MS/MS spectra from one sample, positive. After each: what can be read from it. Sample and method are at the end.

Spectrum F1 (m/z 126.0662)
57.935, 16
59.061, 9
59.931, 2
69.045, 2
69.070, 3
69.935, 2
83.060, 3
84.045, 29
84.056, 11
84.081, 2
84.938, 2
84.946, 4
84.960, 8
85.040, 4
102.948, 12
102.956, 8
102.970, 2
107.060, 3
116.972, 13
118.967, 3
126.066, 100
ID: Precursor loses C2H2O to 84.056. Fragments: 85.040 C3H5N2O+, 84.056 C3H6N3+, 84.045 C4H6NO+, 59.061 C2H7N2+. Likely formula C5H7N3O ([M+H]+, ion C5H8N3O+). Retention 8.9 min.

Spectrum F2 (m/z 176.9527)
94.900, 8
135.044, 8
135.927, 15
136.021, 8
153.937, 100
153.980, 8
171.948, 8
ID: Reads as inorganic or metal-containing ion. Retention 9.1 min.

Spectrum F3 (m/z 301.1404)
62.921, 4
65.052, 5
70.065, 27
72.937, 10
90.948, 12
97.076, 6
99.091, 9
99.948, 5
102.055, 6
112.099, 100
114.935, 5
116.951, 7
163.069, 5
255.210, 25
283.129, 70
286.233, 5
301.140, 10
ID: Precursor loses H2O to 283.129. Fragment formulas: 283.129 C14H15N6O+, 99.091 C5H11N2+, 70.065 C4H8N+. Best ion formula, uncertain: C14H17N6O2+. Retention 4.6 min.
Candidates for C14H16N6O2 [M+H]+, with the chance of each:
5-nitro-2-N-phenyl-6-pyrrolidin-1-ylpyrimidine-2,4-diamine, Nc1nc(Nc2ccccc2)nc(N2CCCC2)c1[N+](=O)[O-] (18%)
something else (82%)

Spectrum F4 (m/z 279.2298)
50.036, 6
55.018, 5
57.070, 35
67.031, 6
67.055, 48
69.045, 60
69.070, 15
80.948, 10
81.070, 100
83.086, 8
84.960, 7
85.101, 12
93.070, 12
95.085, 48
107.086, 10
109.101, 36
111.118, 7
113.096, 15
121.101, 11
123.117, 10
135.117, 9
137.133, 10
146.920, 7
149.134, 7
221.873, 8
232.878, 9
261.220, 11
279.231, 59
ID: Precursor loses H2O to 261.220. Fragment formulas: 95.085 C7H11+, 81.070 C6H9+. Best ion formula, uncertain: C18H31O2+. Retention 5.1 min.

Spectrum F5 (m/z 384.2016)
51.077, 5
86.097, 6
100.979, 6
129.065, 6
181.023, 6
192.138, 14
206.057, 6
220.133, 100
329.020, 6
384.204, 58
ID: Fragments with one fitting formula: 129.065 C5H9N2O2+, 86.097 C5H12N+. No confident formula. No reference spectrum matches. Retention 2.6 min.

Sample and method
Sample origin: Rattus norvegicus
MS platform: Q Exactive
Preparation in this study: Plasma extracted with methanol-water (4:1); reverse-phase C18 LC-MS/MS, positive electrospray, Q Exactive.
Run details: extract: methanol-water (4:1); light cycle: normal light-dark; latitude and longitude as deposited: 40.10 N, 102.50 W; strain: Sprague-Dawley; method: C18 reverse phase, positive mode, Q Exactive; time: day 60; treatment: prebiotic diet; material: blood plasma
Data set: ONR Primary - Rat - plasma
MassIVE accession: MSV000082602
